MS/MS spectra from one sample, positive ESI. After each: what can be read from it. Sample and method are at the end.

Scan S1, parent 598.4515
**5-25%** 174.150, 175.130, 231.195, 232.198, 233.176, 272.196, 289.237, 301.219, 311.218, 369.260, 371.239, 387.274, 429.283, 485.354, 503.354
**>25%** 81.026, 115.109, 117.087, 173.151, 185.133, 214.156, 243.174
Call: Ion C30H64NO10+, likely [M+NH4]+ of C30H60O10; structure open. This scan alone may not settle the call. It comes off at 6.3 min.
Peak formulas, by exact mass: m/z 173.151 C10H21O2+; m/z 174.150 C9H20NO2+; m/z 185.133 C14H17+; m/z 231.195 C13H27O3+; m/z 243.174 C17H23O+; m/z 289.237 C16H33O4+; m/z 311.218 C18H31O4+; m/z 503.354 C27H51O8+ (C3H13NO2 lost)

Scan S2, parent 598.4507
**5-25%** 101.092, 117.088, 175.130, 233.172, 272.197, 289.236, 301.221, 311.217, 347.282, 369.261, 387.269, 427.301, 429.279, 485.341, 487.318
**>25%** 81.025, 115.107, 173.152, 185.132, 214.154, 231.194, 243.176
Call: Ion C30H64NO10+, likely [M+NH4]+ of C30H60O10; structure open. This scan alone may not settle the call. It comes off at 6.3 min.
Peak formulas, by exact mass: m/z 173.152 C10H21O2+; m/z 175.130 C9H19O3+; m/z 185.132 C14H17+; m/z 231.194 C13H27O3+; m/z 233.172 C12H25O4+; m/z 289.236 C16H33O4+; m/z 311.217 C18H31O4+; m/z 485.341 C27H49O7+ (C3H15NO3 lost)

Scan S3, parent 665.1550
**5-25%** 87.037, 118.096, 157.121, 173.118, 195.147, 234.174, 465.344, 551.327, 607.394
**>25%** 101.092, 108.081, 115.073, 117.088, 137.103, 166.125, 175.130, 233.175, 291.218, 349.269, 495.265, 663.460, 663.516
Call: Small ions: 118.096 C4H12N3O+, 108.081 C7H10N+. Ranked ion formulas (unconfirmed): C31H34BrN6O4S+ 0.26. It comes off at 6.3 min.

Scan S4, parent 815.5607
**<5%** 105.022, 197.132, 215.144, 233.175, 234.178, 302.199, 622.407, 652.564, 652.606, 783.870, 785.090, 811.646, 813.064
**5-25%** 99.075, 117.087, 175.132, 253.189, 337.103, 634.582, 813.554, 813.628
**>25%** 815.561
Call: Ion formula probably C46H81NaO8P+. This ion alone may not settle the call. It comes off at 6.3 min.

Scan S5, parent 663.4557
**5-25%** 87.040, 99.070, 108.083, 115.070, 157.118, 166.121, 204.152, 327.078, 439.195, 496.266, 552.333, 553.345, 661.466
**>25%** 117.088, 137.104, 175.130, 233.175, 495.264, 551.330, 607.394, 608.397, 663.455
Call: [M+H]+ of C42H63O4P; best candidate, uncertain: Tris(2,4-di-tert-butylphenyl)phosphate, CC(C)(C)c1ccc(OP(=O)(Oc2ccc(C(C)(C)C)cc2C(C)(C)C)Oc2ccc(C(C)(C)C)cc2C(C)(C)C)c(C(C)(C)C)c1. It comes off at 6.3 min.

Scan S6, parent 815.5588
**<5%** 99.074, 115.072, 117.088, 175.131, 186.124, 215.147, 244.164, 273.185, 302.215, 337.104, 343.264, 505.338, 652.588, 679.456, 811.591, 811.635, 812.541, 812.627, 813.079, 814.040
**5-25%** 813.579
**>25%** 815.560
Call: Ion formula probably C46H81NaO8P+. This ion alone may not settle the call. It comes off at 6.3 min.

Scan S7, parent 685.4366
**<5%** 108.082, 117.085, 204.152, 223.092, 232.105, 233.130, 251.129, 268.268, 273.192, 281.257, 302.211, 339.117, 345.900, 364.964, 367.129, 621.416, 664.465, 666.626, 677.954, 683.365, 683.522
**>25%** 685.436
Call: The ion is C42H63NaO4P+. This ion alone may not settle the call. It comes off at 6.3 min.

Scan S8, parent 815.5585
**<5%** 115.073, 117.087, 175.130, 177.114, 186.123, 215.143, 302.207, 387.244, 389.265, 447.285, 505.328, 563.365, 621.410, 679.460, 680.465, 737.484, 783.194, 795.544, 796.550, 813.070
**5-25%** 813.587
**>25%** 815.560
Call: Ion formula probably C46H81NaO8P+. This ion alone may not settle the call. It comes off at 6.4 min.

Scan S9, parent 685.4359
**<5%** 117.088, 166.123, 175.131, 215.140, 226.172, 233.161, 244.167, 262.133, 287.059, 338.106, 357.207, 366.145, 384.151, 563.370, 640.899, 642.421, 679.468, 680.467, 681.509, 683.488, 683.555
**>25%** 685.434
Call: The ion is C42H63NaO4P+. This ion alone may not settle the call. It comes off at 6.4 min.

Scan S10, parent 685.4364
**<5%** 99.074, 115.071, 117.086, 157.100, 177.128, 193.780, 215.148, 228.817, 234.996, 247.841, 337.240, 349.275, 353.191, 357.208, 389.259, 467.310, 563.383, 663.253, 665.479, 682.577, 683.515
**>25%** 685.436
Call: The ion is C42H63NaO4P+. This ion alone may not settle the call. It comes off at 6.4 min.

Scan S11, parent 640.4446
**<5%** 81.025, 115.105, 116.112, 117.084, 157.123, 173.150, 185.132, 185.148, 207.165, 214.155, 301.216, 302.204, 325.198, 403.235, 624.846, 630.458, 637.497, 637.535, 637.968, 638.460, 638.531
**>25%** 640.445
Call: Small ions: 157.123 C9H17O2+. It comes off at 6.4 min.

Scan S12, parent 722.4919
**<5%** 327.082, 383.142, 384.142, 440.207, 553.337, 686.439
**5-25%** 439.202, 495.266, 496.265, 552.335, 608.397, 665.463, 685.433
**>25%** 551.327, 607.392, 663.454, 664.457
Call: Ion formula probably C44H69NO5P+. It comes off at 6.4 min.
Peak formulas, by exact mass: m/z 439.202 C26H32O4P+; m/z 495.266 C30H40O4P+; m/z 551.327 C34H48O4P+ (C10H21NO lost); m/z 607.392 C38H56O4P+ (C6H13NO lost); m/z 663.454 C42H64O4P+ (C2H5NO lost)

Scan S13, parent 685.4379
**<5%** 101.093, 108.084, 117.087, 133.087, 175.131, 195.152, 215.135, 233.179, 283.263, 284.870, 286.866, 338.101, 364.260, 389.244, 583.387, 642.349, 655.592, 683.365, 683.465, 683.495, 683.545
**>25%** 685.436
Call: The ion is C42H63NaO4P+. This ion alone may not settle the call. It comes off at 6.4 min.

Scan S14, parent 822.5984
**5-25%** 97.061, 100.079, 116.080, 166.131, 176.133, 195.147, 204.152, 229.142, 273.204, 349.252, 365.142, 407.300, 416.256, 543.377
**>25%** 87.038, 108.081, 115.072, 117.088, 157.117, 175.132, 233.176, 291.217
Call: Small ions: 116.080 C4H10N3O+, 108.081 C7H10N+. It comes off at 6.5 min.

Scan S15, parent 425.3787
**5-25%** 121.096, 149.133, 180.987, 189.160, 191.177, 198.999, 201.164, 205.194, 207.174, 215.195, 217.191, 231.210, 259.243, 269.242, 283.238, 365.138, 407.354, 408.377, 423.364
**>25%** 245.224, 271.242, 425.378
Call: Ion formula probably C30H49O+. It comes off at 6.5 min.
Peak formulas, by exact mass: m/z 149.133 C11H17+; m/z 191.177 C14H23+; m/z 201.164 C15H21+; m/z 205.194 C15H25+; m/z 207.174 C14H23O+; m/z 231.210 C17H27+ (C13H22O lost); m/z 245.224 C18H29+ (C12H20O lost); m/z 259.243 C19H31+ (C11H18O lost); m/z 271.242 C20H31+ (C10H18O lost); m/z 283.238 C21H31+ (C9H18O lost); m/z 425.378 C30H49O+ (precursor)

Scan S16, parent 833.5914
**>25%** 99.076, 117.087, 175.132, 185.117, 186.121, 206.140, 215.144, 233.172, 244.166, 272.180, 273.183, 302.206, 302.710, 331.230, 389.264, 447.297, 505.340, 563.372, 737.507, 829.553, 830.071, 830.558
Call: Tentatively the lipid PC 40:7 (C48H82NO8P, [M+H]+). The selected precursor is its M+1 isotope peak. It comes off at 6.5 min.

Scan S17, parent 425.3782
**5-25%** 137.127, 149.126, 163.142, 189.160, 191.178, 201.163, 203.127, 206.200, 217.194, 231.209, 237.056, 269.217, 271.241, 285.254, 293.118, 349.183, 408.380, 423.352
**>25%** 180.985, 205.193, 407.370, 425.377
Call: Ion formula probably C30H49O+. It comes off at 6.5 min.

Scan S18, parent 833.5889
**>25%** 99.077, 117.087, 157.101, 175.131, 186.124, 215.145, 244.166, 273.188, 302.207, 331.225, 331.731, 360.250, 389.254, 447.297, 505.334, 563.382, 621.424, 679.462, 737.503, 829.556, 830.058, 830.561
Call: Tentatively the lipid PC 40:7 (C48H82NO8P, [M+H]+). The selected precursor is its M+1 isotope peak. It comes off at 6.5 min.

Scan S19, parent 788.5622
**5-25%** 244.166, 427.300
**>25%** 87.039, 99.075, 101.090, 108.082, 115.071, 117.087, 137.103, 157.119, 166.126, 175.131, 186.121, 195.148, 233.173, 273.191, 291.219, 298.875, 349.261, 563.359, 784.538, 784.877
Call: Ion formula probably C46H79NO7P+. This ion alone may not settle the call. It comes off at 6.6 min.
Peak formulas, by exact mass: m/z 108.082 C7H10N+; m/z 175.131 C9H19O3+; m/z 233.173 C12H25O4+

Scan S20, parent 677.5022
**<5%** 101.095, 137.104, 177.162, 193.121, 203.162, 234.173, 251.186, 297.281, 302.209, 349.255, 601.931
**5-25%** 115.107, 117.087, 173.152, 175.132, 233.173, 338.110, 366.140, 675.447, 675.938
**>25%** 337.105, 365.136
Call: Ion formula probably C37H70N2NaO7+. This scan alone may not settle the call. It comes off at 6.6 min.

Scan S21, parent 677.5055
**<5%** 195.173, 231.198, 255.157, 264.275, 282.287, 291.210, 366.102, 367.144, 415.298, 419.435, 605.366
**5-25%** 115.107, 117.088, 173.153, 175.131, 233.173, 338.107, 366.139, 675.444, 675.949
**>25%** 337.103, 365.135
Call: Ion formula probably C37H70N2NaO7+. It comes off at 6.6 min.

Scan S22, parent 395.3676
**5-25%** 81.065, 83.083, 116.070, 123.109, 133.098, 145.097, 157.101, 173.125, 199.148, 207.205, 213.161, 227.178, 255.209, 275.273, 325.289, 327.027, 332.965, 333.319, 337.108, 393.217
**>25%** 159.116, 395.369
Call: Ion formula probably C29H47+. This scan alone may not settle the call. It comes off at 6.7 min.

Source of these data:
Organism: Homo sapiens
MS platform: maXis
Clinical group: healthy
Material: skin
Study: DrugMetabolism
Repository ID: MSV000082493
